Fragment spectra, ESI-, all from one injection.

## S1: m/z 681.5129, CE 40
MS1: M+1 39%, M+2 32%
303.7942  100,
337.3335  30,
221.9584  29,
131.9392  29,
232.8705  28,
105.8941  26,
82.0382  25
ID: Reads as inorganic or metal-containing ion. Elutes at 652 s.

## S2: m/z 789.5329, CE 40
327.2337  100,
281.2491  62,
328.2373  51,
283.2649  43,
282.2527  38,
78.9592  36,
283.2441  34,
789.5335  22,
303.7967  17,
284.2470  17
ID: Lipid PE 40:7 (C45H76NO8P, [M-H]-); chains and positions are not fixed. What was isolated is the M+1 isotope of that ion. Elutes at 674 s.

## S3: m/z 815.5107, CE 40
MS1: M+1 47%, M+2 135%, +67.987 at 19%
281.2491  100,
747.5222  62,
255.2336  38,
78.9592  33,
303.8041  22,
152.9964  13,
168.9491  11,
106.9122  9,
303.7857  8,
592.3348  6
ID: Best ion formula, uncertain: C41H77NaO12P-. Elutes at 620 s.
Peak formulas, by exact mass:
78.9592 O3P-
255.2336 C16H31O2-
281.2491 C18H33O2-

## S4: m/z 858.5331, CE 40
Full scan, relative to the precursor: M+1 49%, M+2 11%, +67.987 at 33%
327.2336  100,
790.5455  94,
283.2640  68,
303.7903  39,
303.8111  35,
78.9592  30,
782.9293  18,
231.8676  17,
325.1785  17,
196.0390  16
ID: Best ion formula, uncertain: C46H78NNaO10P-. Another ion of the same compound would help confirm this. Elutes at 668 s.

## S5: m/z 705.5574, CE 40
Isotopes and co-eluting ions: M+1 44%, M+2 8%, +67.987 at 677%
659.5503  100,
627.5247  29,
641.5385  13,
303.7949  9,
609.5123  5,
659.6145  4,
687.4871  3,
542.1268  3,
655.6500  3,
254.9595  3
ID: Precursor loses CH2O2 to 659.5503, CH2O2 + H2O to 641.5385. Formula candidates: C39H77O10- (score 0.71, explains 50%); C40H73N4O6- (score 0.14, explains 50%); C38H78N2O7P- (score 0.09, explains 50%). Under C39H77O10-: peaks explained: 659.5503 C38H75O8-, 641.5385 C38H73O7-, 627.5247 C37H71O7-, 609.5123 C37H69O6-. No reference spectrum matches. Elutes at 694 s.

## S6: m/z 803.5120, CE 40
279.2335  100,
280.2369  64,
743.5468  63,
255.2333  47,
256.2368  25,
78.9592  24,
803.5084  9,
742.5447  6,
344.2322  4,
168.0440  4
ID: Probably PE 40:8;O, C45H74NO9P, as [M-H]-. What was isolated is the M+1 isotope of that ion. The spectrum may be mixed. Elutes at 691 s.

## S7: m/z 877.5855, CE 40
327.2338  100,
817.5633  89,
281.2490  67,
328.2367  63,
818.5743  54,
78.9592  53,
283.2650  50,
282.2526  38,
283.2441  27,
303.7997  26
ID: Lipid PC 40:7 (C48H82NO8P, [M+HCOO]-); chains and positions are not fixed. What was isolated is the M+1 isotope of that ion. Elutes at 671 s.

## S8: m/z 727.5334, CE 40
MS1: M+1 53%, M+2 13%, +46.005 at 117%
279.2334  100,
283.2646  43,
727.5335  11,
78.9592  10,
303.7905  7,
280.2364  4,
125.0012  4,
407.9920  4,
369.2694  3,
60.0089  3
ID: Best ion formula, uncertain: C41H76O8P-. Another ion of the same compound would help confirm this. Elutes at 657 s.
Peak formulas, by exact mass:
78.9592 O3P-
125.0012 C2H6O4P-
279.2334 C18H31O2-
283.2646 C18H35O2-
727.5335 C41H76O8P- precursor

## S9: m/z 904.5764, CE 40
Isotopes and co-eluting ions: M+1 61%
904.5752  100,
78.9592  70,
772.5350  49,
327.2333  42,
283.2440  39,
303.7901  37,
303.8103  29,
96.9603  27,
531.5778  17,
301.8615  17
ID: Best ion formula, uncertain: C50H83NO11P-. Elutes at 692 s.

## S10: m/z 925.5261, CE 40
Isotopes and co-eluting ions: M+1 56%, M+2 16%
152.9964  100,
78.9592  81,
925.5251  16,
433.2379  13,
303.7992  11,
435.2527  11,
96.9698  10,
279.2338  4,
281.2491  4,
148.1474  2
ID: Ion C45H83O15P2-, likely [M-H]- of C45H84O15P2; structure open. Likely class: Glycerophospholipids. Elutes at 695 s.
Peak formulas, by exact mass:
78.9592 O3P-
96.9698 H2O4P-
152.9964 C3H6O5P-
279.2338 C18H31O2-
925.5251 C45H83O15P2- precursor
Ranked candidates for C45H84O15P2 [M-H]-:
CCCCCC=CCC=CCCCCCCCC(=O)OCC(O)COP(=O)(O)OCC(O)COP(=O)(O)OCC(O)COC(=O)CCCCCCCCCC=CCCCCCC: 0.30
CCCCCC=CCC=CCCCCCCCCCC(=O)OCC(O)COP(=O)(O)OCC(O)COP(=O)(O)OCC(O)COC(=O)CCCCCCCC=CCCCCCC: 0.05
none of these: 0.65

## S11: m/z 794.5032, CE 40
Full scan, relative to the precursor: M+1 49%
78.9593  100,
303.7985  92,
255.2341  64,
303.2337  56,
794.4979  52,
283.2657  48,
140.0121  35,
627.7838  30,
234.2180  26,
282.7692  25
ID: Best ion formula, uncertain: C43H73NO10P-. Elutes at 696 s.

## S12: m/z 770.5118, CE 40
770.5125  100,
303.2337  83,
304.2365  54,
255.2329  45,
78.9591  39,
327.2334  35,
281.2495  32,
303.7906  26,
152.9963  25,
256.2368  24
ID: Best ion formula, uncertain: C42H74O10P-. Elutes at 696 s.

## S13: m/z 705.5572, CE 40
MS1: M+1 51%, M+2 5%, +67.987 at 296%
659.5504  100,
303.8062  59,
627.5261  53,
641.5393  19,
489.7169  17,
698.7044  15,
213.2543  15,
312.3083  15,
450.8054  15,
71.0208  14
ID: Precursor loses CH2O2 to 659.5504, CH2O2 + H2O to 641.5393. No confident formula. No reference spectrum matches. Elutes at 655 s.

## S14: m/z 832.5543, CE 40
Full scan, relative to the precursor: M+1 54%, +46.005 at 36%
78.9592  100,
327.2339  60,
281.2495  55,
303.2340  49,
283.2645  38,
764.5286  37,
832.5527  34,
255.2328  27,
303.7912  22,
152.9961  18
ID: Best ion formula, uncertain: C47H79NO9P-. Likely class: Glycerophospholipids. Elutes at 691 s.
Peak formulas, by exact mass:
78.9592 O3P-
152.9961 C3H6O5P-
255.2328 C16H31O2-
281.2495 C18H33O2-
283.2645 C18H35O2-
303.2340 C20H31O2-
327.2339 C22H31O2-
764.5286 C43H75NO8P- loss of C4H4O
832.5527 C47H79NO9P- precursor
Ranked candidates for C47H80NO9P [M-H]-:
CCC=CCC=CCC=CCC=CCC=CCC=CCCC(=O)OC(COC(=O)CCCCCCCCCCCCCCCCC)COP(=O)(O)OCC(N)C(C)=O: 0.39
none of these: 0.61

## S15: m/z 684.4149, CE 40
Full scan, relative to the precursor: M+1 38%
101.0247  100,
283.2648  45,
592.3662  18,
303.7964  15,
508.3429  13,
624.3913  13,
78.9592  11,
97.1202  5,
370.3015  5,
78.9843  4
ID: Precursor loses C2H4O2 to 624.3913. No confident formula. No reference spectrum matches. Elutes at 626 s.

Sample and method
Organism or sample type: Homo sapiens
Acquired on: Thermo Q Exactive HF-X Orbitrap
Preparation in this study: Cells extracted with methanol:acetonitrile:water (2:2:1), dried, reconstituted in 50% methanol; UPLC BEH C18, positive and negative ESI, Q Exactive HF-X, full scan 70-1050 m/z with data-dependent MS/MS.
Treatment: untreated control
Material: monocytes (cultured cells)
Method: reversed phase C18, negative mode
Sample metadata: sample source: Cultured cells; chromatography: Reversed phase; ACQUITY UPLC BEH C18 (100 x 2.1mm,1.7um)
Data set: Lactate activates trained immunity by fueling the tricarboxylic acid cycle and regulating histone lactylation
